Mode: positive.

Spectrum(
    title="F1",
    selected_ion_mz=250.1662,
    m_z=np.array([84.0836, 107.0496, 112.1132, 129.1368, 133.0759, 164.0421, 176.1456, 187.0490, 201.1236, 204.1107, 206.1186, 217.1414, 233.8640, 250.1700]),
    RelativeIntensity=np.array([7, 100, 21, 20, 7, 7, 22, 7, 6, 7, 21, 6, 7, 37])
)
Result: By mass alone: 133.0759 C8H9N2+. Formula: undetermined. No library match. tR 112 s.

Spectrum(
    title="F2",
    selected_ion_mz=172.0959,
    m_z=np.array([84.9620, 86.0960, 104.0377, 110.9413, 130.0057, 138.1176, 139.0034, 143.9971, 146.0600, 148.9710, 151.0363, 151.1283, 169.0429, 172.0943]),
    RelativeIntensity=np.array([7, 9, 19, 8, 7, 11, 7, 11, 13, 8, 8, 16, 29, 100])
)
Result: Neutral losses: C3H2O3 to 86.0960. By mass alone: 86.0960 C5H12N+. Commonly read as 86.0960 (leucine or isoleucine immonium), though other structures fit. Formula: undetermined. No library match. tR 113 s.

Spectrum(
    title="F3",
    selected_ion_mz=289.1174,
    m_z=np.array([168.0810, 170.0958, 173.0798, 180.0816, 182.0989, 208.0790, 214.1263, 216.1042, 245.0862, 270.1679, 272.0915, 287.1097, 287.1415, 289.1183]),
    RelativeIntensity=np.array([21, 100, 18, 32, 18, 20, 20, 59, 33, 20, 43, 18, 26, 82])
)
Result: C15H17N2O4+; most likely C15H16N2O4 as [M+H]+. No structure assigned. tR 115 s.

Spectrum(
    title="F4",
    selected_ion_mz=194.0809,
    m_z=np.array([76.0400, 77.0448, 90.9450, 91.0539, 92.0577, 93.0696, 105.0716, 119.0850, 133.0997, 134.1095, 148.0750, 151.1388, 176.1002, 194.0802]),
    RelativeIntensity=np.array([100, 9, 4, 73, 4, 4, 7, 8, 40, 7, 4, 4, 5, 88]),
    annotation=["C2H6NO2+", "", "", "C7H7+", "", "C7H9+", "", "C9H11+ (loss of CHNO3)", "", "", "", "", "", "C10H12NO3+ (precursor)"]
)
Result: [M+H]+ of C10H11NO3; best candidate, uncertain: Phenylacetylglycine, O=C(O)CNC(=O)Cc1ccccc1. A better scan would help confirm this. tR 114 s.
Possible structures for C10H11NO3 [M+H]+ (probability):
- Phenylacetylglycine, O=C(O)CNC(=O)Cc1ccccc1 (56%)
- N-(2-hydroxyacetyl)-2-phenylacetamide, O=C(CO)NC(=O)Cc1ccccc1 (3%)
- none of these (41%)

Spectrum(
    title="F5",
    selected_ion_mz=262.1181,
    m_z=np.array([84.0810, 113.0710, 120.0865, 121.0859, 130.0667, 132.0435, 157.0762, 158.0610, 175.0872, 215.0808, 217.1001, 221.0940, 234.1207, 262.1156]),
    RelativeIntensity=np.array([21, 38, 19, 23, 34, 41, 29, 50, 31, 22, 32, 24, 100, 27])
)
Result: Ion formula probably C13H16N3O3+. tR 111 s.

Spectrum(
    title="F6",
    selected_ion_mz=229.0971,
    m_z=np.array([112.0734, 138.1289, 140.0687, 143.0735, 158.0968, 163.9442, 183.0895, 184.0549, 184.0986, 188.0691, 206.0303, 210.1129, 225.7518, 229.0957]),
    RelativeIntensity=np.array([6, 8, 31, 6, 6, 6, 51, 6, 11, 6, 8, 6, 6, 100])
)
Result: Ion formula probably C13H13N2O2+. tR 112 s.

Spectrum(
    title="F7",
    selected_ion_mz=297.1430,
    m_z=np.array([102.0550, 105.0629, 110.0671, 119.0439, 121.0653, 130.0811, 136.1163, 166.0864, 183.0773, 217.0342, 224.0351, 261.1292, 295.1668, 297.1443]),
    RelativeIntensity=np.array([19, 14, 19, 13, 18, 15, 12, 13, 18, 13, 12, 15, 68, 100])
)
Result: Ion formula probably C14H21N2O5+. A better scan would help confirm this. tR 102 s.

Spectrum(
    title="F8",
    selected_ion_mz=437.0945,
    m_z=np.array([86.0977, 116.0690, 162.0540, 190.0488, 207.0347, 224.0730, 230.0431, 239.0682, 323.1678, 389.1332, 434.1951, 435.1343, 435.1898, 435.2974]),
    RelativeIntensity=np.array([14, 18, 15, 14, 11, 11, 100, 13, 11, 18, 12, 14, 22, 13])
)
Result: The ion is C20H18N2NaO8+. This ion alone may not settle the call. tR 101 s.

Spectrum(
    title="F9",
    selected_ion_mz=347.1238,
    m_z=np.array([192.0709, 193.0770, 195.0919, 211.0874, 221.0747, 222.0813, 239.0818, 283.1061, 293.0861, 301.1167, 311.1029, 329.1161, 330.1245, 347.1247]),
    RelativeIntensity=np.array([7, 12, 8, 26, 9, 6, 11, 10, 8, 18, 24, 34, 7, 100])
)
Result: Ion formula probably C17H19N2O6+. tR 109 s.

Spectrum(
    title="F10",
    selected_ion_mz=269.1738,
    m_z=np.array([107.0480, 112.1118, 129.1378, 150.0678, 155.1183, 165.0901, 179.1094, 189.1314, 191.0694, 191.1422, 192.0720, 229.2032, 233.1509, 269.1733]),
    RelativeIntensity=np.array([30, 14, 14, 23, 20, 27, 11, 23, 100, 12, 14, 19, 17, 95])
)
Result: C15H25O4+; most likely C15H24O4 as [M+H]+. No structure assigned. Some main peaks are unassigned, so the spectrum may be mixed. tR 116 s.

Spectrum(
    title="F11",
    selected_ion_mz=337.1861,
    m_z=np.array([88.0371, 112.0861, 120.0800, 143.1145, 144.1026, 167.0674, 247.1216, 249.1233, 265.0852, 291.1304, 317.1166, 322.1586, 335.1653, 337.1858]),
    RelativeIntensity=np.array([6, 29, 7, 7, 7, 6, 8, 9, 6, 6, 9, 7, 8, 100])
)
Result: By mass alone: 120.0800 C8H10N+, 112.0861 C5H10N3+. Commonly read as 120.0800 (phenylalanine immonium), though other structures fit. Formula: undetermined. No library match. tR 109 s.

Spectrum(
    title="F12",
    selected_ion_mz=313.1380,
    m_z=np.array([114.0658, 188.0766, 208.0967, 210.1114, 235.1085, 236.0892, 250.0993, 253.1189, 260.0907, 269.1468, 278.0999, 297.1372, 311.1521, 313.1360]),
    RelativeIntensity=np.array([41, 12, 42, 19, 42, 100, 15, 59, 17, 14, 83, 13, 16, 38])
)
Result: Ion formula probably C14H21N2O6+. A better scan would help confirm this. tR 113 s.

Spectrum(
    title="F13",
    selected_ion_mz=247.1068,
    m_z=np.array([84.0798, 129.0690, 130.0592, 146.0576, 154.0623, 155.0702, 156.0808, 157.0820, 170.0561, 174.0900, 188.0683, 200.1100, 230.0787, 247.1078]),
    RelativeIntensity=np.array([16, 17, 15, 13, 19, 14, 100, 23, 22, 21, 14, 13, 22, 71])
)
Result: Ion formula probably C13H15N2O3+. tR 96 s.

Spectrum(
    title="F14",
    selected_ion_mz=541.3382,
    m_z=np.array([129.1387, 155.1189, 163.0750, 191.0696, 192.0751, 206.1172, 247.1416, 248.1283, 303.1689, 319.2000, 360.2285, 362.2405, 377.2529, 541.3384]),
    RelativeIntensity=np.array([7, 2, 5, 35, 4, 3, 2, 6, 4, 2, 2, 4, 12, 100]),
    annotation=["C7H17N2+", "", "C10H11O2+", "C11H11O3+", "", "C12H16NO2+", "", "C14H18NO3+", "C17H23N2O3+", "C18H27N2O3+", "C20H30N3O3+", "", "C20H33N4O3+", "C30H45N4O5+ (precursor)"]
)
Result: C30H45N4O5+; most likely C30H44N4O5 as [M+H]+. No structure assigned. tR 117 s.

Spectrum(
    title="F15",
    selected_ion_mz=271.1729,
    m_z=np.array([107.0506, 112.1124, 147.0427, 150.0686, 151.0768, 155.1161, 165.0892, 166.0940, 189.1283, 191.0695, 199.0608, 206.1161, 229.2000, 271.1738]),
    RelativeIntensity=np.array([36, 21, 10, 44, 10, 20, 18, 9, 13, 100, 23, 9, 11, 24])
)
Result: By mass alone: 112.1124 C7H14N+. Formula: undetermined. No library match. tR 115 s.

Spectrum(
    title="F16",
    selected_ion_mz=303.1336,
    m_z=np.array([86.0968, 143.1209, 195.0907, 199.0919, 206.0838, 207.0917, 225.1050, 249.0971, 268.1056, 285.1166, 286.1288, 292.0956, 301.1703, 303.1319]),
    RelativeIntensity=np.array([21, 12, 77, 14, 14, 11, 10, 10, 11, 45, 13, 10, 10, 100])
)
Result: Ion formula probably C16H19N2O4+. tR 108 s.

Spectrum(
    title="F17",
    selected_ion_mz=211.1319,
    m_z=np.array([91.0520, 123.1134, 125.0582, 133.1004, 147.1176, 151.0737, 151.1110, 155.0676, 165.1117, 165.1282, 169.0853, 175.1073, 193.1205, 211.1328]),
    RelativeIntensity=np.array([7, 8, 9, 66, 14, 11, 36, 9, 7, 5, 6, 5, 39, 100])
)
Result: The ion is C12H19O3+. A better scan would help confirm this. tR 123 s.

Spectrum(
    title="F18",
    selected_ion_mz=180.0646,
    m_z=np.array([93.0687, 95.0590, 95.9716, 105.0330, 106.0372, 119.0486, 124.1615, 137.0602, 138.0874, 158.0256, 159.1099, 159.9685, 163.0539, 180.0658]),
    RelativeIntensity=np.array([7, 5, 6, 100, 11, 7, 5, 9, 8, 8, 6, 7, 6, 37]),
    annotation=["", "", "", "C7H5O+ (loss of C2H5NO2)", "", "C8H7O+ (loss of CH3NO2)", "", "C8H9O2+ (loss of HNCO)", "", "", "", "", "", "C9H10NO3+ (precursor)"]
)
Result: The ion is C9H10NO3+. Likely class: Benzene and substituted derivatives. A better scan would help confirm this. tR 103 s.

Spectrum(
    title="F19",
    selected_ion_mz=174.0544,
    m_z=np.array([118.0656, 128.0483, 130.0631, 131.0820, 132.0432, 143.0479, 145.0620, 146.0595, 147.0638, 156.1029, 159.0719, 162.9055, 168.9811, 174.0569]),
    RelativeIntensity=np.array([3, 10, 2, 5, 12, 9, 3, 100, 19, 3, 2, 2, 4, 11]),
    annotation=["", "C9H6N+ (loss of CH2O2)", "", "", "", "", "", "C9H8NO+ (loss of CO)", "", "", "", "", "", ""]
)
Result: The ion is C10H8NO2+. A better scan would help confirm this. tR 122 s.
Possible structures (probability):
- (2-oxo-2,3-dihydro-1H-indol-3-yl)acetic acid, O=C(O)CC1C(O)=Nc2ccccc21 as [M+H-H2O]+ (21%)
- N-Phenylmaleimide, O=C1C=CC(=O)N1c1ccccc1 as [M+H]+ (3%)
- none of these (76%)

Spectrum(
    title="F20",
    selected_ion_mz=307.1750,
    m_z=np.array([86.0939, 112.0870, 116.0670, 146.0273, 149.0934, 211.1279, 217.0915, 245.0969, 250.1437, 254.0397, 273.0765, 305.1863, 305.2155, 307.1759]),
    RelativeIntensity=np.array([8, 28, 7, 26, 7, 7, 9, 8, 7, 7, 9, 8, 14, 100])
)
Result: By mass alone: 112.0870 C5H10N3+. Formula: undetermined. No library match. tR 103 s.

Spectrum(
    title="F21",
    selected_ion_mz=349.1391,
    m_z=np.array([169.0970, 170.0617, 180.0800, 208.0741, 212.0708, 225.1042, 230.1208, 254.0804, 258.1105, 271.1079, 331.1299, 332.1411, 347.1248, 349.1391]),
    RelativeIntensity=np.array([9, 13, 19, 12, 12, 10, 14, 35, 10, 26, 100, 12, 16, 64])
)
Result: Ion formula probably C17H21N2O6+. This ion alone may not settle the call. tR 117 s.

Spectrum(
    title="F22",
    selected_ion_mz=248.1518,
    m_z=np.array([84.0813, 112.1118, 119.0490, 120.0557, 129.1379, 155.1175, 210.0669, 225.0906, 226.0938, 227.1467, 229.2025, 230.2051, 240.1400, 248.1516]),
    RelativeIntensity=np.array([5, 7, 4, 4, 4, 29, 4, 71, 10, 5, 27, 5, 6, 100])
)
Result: By mass alone: 155.1175 C8H15N2O+, 129.1379 C7H17N2+, 120.0557 C6H6N3+, 112.1118 C7H14N+, 84.0813 C5H10N+. Formula: undetermined. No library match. tR 117 s.

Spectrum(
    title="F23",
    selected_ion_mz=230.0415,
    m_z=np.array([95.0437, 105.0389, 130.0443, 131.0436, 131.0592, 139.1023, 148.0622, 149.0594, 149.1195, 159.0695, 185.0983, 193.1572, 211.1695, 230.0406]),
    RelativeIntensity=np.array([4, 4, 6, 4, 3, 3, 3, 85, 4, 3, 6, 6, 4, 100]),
    annotation=["", "", "", "", "", "", "", "C9H9O2+ (loss of CNNaO2)", "", "", "", "", "", "C10H9NNaO4+ (precursor)"]
)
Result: Ion formula probably C10H9NNaO4+. This ion alone may not settle the call. tR 101 s.

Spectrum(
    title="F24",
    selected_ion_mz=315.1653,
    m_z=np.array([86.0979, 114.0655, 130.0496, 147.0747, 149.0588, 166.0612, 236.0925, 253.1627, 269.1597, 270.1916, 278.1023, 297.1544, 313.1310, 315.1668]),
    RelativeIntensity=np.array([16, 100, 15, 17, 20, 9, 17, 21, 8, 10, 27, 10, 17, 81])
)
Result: Neutral losses: H2O to 297.1544. By mass alone: 130.0496 C5H8NO3+, 114.0655 C4H8N3O+. Ranked ion formulas (unconfirmed): C13H23N4O5+ (score 0.36, explains 49%). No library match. tR 112 s.

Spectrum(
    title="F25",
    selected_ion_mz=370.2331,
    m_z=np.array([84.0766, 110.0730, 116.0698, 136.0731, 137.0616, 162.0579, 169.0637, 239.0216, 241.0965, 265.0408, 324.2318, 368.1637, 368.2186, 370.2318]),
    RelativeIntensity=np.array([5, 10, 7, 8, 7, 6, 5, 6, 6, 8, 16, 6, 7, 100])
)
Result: Ion formula probably C18H32N3O5+. A better scan would help confirm this. tR 123 s.

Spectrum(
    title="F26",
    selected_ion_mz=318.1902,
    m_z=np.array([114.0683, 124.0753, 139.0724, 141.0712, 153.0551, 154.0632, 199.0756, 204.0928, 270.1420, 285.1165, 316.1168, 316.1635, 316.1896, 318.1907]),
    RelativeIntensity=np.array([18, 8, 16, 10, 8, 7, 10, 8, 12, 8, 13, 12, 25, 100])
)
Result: By mass alone: 124.0753 C7H10NO+. Formula: undetermined. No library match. tR 111 s.

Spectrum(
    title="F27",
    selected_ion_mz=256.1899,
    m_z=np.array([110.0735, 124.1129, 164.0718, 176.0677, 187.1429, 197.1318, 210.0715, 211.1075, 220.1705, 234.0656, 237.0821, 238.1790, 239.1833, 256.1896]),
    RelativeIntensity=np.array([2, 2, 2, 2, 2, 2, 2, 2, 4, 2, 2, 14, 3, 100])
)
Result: Ion formula probably C14H26NO3+. tR 105 s.

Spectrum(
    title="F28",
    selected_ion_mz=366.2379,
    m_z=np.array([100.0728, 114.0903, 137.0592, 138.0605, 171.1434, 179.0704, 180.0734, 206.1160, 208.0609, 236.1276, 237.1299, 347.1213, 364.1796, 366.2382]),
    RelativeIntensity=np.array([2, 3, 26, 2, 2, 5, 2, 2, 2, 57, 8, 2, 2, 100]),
    annotation=["", "C6H12NO+", "C8H9O2+", "", "", "C10H11O3+", "", "", "", "C13H18NO3+", "", "", "", "C19H32N3O4+ (precursor)"]
)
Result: Ion formula probably C19H32N3O4+. A better scan would help confirm this. tR 98 s.
Possible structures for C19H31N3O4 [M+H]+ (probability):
- CCCCNc1cc(OC)c(OC)cc1C(=O)NC(C(N)=O)C(C)CC (10%)
- none of these (90%)

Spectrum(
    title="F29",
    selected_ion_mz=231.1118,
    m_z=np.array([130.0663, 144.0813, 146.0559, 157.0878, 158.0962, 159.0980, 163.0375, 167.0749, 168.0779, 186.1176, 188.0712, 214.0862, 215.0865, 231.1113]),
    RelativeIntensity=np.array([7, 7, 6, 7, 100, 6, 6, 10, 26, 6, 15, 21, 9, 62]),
    annotation=["", "C10H10N+ (loss of C3H5NO2)", "", "", "C11H12N+ (loss of C2H3NO2)", "", "", "", "", "", "C11H10NO2+ (loss of C2H5N)", "C13H12NO2+ (loss of NH3)", "", "C13H15N2O2+ (precursor)"]
)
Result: [M+H]+ of C13H14N2O2, probably Tetrahydroharman-3-carboxylic acid, CC1NC(C(=O)O)Cc2c1[nH]c1ccccc21. Likely class: Harmala alkaloids. A better scan would help confirm this. tR 105 s.
Possible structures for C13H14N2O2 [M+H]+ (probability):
- Tetrahydroharman-3-carboxylic acid, CC1NC(C(=O)O)Cc2c1[nH]c1ccccc21 (75%)
- none of these (25%)

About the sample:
Source: Mus musculus
Mass spectrometer: maXis
Study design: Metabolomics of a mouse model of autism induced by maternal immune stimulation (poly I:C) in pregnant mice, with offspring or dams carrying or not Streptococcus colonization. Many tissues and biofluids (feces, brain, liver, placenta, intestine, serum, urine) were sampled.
Material: feces
Treatment: poly I:C, Streptococcus
Data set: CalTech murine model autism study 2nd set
